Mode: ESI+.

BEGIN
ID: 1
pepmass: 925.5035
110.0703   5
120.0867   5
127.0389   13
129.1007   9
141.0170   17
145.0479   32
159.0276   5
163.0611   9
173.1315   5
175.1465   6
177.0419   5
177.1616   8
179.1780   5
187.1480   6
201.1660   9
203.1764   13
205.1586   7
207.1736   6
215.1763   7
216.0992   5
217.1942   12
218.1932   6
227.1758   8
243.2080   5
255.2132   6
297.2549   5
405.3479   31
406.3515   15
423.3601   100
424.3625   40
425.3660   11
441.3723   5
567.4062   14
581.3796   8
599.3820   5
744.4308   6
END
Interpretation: Fragments with one fitting formula: 173.1315 C13H17+, 127.0389 C6H7O3+, 110.0703 C5H8N3+. Formula: undetermined. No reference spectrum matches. tR 451 s.

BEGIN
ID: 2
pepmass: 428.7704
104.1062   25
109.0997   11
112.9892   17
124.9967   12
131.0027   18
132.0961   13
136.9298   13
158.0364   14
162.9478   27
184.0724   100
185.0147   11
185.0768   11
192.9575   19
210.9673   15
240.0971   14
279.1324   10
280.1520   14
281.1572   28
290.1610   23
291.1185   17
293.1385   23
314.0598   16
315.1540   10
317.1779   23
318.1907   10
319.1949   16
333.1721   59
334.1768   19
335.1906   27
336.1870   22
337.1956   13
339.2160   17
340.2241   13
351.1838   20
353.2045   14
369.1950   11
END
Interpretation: Fragments with one fitting formula: 104.1062 C5H14NO+. Formula: undetermined. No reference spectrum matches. tR 536 s.

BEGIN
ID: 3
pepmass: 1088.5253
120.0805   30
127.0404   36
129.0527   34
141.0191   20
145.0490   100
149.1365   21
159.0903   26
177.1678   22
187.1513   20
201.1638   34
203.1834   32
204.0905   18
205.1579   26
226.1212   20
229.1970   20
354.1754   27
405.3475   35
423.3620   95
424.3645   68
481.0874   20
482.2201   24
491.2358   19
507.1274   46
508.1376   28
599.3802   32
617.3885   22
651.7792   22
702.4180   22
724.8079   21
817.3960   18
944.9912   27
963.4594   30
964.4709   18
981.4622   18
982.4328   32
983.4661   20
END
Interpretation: Fragments with one fitting formula: 120.0805 C8H10N+. Formula: undetermined. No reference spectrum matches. tR 440 s.

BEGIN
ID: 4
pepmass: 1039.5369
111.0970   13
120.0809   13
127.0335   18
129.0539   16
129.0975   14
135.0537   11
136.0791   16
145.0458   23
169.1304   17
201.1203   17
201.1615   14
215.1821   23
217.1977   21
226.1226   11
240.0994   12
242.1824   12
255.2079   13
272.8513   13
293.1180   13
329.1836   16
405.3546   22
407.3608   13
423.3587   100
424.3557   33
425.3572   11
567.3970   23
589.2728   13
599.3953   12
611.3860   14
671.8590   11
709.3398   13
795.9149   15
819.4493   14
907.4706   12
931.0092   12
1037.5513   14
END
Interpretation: Fragments with one fitting formula: 120.0809 C8H10N+. Formula: undetermined. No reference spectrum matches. tR 457 s.

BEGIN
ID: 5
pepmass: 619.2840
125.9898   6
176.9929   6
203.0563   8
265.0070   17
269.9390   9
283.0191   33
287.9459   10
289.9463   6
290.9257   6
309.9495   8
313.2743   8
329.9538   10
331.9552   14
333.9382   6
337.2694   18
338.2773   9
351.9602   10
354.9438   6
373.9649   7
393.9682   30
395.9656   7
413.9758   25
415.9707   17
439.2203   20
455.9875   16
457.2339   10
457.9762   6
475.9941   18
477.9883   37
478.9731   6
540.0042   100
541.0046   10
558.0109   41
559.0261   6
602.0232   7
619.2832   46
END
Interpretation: The ion is C27H49NaO12P+. Another ion of the same compound would help confirm this. Much of the strong signal is not assigned to this ion. tR 495 s.

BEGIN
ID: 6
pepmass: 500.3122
104.1056   30 [C5H14NO+]
119.0856   9 [C9H11+]
124.9998   17 [C2H6O4P+]
126.0164   9
148.0865   12
166.0655   11 [C12H8N+]
178.0122   9
184.0728   100 [C5H15NO4P+]
185.0715   12
203.1778   15 [C15H23+]
229.0717   11
231.1367   9 [C15H19O2+]
256.1867   9
267.0929   9
267.1840   11
273.0619   10
277.0061   10
279.1966   9
289.0625   10
291.1404   11
300.1331   9 [C14H23NO4P+]
318.0425   9
321.1343   9
328.0293   10
331.1388   10
335.0273   13
341.0606   9
349.1595   9
356.6836   9
357.2626   9
379.1815   11
474.2569   10
497.3133   10
498.2908   17
498.3292   9
500.3160   22 [C26H47NO6P+ precursor]
END
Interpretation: Tentative composition C26H47NO6P+. Likely class: Glycerophospholipids. tR 461 s.

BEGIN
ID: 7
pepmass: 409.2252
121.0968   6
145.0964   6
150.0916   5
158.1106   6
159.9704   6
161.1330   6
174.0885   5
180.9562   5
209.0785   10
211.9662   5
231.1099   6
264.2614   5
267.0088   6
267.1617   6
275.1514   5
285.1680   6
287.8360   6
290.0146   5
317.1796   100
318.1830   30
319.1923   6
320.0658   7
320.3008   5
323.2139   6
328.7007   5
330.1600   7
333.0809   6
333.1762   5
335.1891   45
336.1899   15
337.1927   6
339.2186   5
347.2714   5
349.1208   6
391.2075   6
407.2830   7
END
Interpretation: Fragments with one fitting formula: 161.1330 C12H17+, 150.0916 C9H12NO+, 145.0964 C6H13N2O2+. Formula: undetermined. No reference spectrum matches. tR 625 s.

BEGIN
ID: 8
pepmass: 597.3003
93.0702   5 [C7H9+]
95.0820   4
98.9845   9 [H4O4P+]
104.1096   4
109.0992   3
121.1041   4
123.1168   5 [C9H15+]
137.1308   3
147.1132   6
149.1320   6 [C11H17+]
151.1132   3
155.0087   18
161.1317   5 [C12H17+]
163.1432   3
173.0195   5 [C3H10O6P+]
175.1475   5 [C13H19+]
177.1630   3
179.1799   2
184.0745   3
189.1608   3
235.1664   3
245.2258   9 [C18H29+]
246.2270   3
261.0362   10 [C6H14O9P+]
262.0419   3
263.2364   7 [C18H31O+]
264.2391   2
283.0166   4
317.0638   2
319.2649   3
335.0743   4 [C9H20O11P+]
337.2728   100 [C21H37O3+]
338.2772   27
339.2737   8
425.2877   4
595.3650   2
END
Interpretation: A weak lead: LPI 18:2, C27H49O12P, [M+H]+. tR 496 s.

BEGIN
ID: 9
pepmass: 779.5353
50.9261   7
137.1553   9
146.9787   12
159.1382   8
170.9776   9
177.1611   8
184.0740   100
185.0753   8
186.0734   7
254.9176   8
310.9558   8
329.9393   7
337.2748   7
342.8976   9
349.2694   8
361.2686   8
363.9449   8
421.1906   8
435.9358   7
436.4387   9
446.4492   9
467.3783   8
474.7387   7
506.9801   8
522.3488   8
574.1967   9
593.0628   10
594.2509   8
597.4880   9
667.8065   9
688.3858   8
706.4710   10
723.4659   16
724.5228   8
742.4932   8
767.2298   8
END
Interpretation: Tentative composition C44H77NO8P+. What was isolated is the M+1 isotope of that ion. tR 742 s.

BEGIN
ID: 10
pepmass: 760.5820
75.8781   6
117.0874   6
136.0713   5
146.9805   5
180.8946   6
184.0734   100 [C5H15NO4P+]
185.0765   27
274.1948   5
317.9010   6
320.1120   6
325.2242   6
328.1343   7
335.0090   5
339.2235   8
348.0469   6
380.4504   6
383.7884   7
389.1681   6
392.9481   6
393.8780   6
394.3837   5
425.4985   6
457.1858   6
464.4101   6 [C29H54NO3+]
474.9991   6
479.2144   5
490.1652   5
519.1335   7
529.1255   5
546.6928   6
564.7832   6
583.2168   6
716.7921   6
758.4877   8
758.5564   6
760.5784   11 [C42H83NO8P+ precursor]
END
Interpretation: Likely the lipid PC 34:1 (C42H82NO8P, [M+H]+). tR 697 s.

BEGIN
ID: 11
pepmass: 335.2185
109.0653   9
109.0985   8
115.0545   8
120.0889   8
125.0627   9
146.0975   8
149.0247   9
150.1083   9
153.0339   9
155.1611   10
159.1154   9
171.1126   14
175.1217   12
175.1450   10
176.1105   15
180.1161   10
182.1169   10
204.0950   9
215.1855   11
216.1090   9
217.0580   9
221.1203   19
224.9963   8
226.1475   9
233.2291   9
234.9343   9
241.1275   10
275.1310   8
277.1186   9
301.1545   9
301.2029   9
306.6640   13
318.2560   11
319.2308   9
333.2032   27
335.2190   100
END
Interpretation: Tentative composition C18H32NaO4+. The call may need more than this one scan. tR 437 s.

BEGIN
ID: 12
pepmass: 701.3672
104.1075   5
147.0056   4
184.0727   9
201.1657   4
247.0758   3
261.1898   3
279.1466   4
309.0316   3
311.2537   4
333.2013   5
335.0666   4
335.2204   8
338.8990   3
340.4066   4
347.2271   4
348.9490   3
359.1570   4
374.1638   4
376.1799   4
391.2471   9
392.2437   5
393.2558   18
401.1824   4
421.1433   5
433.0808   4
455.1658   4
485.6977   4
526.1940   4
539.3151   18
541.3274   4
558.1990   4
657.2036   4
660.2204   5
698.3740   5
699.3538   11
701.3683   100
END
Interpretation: Losses from the precursor: C6H10O5 to 539.3151. Fragments with one fitting formula: 104.1075 C5H14NO+. Tentative formulas, best first: C41H51F2N4O2S+, score 0.31. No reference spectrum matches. tR 493 s.

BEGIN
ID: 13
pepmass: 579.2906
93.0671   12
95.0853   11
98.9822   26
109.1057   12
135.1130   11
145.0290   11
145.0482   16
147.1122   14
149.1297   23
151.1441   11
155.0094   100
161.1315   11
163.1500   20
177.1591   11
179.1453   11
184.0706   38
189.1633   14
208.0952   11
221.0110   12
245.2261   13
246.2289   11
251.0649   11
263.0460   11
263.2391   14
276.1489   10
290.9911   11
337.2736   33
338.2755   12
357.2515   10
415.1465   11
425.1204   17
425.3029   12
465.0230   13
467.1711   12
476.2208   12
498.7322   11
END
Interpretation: Fragments with one fitting formula: 161.1315 C12H17+, 147.1122 C6H15N2O2+, 95.0853 C7H11+. Formula: undetermined. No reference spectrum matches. tR 495 s.

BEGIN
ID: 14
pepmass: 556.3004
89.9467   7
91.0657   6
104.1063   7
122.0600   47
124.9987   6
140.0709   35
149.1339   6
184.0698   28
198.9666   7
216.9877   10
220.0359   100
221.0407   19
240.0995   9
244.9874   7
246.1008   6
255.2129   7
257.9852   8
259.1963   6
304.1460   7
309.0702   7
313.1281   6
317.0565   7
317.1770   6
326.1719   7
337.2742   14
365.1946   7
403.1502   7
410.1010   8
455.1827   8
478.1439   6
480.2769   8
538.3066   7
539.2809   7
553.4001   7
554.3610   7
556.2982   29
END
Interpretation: Fragments with one fitting formula: 140.0709 C7H10NO2+, 122.0600 C7H8NO+, 104.1063 C5H14NO+. Formula: undetermined. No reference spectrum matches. tR 517 s.

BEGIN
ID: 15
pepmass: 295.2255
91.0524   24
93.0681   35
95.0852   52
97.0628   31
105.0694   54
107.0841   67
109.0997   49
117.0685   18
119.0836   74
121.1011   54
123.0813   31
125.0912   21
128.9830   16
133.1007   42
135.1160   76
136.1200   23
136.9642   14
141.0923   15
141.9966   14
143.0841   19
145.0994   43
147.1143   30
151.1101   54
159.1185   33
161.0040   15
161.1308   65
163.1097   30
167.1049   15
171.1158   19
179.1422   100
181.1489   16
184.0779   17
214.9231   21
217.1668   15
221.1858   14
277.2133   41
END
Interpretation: The ion is C18H31O3+. This scan alone may not settle the call. Much of the strong signal is not assigned to this ion. tR 541 s.

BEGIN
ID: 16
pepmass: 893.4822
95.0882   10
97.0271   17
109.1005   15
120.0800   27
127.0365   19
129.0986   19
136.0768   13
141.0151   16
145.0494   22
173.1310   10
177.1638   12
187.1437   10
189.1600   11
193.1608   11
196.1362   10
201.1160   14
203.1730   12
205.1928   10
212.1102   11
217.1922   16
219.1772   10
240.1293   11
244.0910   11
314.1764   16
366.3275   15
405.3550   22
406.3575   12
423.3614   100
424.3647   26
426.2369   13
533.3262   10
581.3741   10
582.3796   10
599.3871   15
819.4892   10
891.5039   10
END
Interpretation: Fragments with one fitting formula: 120.0800 C8H10N+, 109.1005 C8H13+. Formula: undetermined. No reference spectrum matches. tR 457 s.

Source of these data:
Species named by the depositors: Mus musculus
Mass spectrometer: maXis
Preparation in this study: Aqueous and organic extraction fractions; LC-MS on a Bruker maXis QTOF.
Run details: material: chow diet; extract: aqueous
Project: Mouse dataset
Keywords: Mouse
